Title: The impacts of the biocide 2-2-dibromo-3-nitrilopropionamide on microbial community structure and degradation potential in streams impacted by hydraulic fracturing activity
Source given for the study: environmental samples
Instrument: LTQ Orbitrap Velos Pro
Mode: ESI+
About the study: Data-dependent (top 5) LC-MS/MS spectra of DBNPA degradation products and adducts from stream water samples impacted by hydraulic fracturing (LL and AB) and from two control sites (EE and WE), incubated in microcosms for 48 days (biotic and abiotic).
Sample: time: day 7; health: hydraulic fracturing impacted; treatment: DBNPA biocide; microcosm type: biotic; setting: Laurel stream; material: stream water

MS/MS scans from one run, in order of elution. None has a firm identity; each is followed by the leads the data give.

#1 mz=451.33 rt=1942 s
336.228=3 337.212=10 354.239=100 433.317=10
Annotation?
No confident match or formula.

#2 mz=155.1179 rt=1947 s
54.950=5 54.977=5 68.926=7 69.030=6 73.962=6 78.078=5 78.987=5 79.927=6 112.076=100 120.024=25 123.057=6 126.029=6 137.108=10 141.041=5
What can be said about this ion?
Small ions: 137.108 C8H13N2+.

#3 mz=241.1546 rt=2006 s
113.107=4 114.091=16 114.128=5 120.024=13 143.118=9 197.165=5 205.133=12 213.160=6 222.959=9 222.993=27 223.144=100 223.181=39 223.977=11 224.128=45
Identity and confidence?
Unassigned.

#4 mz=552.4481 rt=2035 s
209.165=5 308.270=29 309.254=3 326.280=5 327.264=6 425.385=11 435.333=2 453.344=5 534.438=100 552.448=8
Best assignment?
Unknown.

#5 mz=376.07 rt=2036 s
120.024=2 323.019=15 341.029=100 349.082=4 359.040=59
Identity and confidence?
No annotation.

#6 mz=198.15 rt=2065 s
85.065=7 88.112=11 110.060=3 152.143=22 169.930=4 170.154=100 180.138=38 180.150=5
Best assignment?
Small ions: 152.143 C10H18N+, 88.112 C5H14N+.

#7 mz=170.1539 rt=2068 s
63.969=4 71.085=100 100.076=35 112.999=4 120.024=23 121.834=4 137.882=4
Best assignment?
Small ions: 71.085 C5H11+.

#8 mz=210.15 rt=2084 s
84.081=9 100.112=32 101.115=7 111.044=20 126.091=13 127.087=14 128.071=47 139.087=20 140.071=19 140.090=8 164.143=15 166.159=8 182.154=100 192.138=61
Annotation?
Small ions: 166.159 C11H20N+, 164.143 C11H18N+, 100.112 C6H14N+, 84.081 C5H10N+.

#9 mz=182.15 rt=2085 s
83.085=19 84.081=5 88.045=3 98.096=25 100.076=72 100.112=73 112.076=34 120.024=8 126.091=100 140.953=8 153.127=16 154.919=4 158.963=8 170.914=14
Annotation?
Small ions: 100.112 C6H14N+.

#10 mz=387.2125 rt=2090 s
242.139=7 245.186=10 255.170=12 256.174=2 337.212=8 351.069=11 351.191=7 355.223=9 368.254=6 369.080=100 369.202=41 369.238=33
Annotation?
Unassigned.

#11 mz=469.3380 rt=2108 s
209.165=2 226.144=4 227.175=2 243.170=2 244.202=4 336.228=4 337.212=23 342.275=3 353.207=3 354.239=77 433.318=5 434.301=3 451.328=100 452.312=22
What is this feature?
Not annotated.

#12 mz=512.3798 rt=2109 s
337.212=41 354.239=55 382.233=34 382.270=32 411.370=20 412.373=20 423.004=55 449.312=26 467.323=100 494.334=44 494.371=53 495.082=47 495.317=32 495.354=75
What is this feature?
Not annotated.

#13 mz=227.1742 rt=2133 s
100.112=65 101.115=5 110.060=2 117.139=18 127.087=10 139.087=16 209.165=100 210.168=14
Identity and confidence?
Small ions: 117.139 C6H17N2+, 100.112 C6H14N+.

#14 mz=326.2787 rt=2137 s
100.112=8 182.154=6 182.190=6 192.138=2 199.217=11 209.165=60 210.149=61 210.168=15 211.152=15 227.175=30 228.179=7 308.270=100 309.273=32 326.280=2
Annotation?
Small ions: 100.112 C6H14N+.

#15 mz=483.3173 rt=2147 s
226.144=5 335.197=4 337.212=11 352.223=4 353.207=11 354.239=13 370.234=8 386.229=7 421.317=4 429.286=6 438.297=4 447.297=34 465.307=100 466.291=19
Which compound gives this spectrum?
Not annotated.

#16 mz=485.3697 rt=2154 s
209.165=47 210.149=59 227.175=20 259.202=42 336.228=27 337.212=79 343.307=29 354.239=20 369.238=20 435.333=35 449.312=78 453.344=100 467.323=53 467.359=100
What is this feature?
Not annotated.

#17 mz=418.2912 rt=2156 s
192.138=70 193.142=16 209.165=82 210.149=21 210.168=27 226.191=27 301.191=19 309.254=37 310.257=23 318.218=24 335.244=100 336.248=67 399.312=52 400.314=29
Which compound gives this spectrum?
Unknown.

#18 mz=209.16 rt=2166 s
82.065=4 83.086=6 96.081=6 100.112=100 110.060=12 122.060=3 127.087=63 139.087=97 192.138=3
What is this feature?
No confident match or formula.

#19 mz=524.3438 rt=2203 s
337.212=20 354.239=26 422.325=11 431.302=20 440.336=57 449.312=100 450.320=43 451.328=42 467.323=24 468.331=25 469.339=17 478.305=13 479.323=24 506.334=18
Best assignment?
Not annotated.

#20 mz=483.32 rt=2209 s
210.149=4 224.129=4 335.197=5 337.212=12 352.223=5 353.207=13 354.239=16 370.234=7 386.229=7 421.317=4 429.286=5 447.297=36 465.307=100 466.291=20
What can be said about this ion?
No confident match or formula.

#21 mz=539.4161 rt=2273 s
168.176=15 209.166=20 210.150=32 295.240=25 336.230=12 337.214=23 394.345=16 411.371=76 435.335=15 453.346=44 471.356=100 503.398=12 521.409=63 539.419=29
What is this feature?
Small ions: 168.176 C11H22N+.

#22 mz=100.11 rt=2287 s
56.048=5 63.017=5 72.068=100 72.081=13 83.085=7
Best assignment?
Not annotated.

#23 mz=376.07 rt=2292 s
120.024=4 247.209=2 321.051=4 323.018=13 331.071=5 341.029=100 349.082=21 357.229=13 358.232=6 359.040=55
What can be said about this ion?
Unknown.

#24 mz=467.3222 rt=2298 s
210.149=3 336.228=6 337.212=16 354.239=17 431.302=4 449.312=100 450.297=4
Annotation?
Unknown.

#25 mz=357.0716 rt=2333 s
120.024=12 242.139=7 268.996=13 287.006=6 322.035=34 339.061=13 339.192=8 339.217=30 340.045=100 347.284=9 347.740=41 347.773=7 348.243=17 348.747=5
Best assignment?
Unknown.

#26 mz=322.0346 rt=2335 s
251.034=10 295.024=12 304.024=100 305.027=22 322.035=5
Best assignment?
Unassigned.

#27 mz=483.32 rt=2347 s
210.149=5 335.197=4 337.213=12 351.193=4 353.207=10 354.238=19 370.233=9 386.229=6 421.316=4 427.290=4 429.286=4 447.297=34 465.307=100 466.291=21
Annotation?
Unknown.

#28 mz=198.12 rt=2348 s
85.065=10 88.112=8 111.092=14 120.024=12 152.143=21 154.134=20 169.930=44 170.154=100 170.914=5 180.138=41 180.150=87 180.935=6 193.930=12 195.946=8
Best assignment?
Small ions: 152.143 C10H18N+, 88.112 C5H14N+.

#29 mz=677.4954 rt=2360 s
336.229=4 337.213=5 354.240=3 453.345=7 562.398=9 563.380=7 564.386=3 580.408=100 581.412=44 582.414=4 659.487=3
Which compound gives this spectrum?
No annotation.
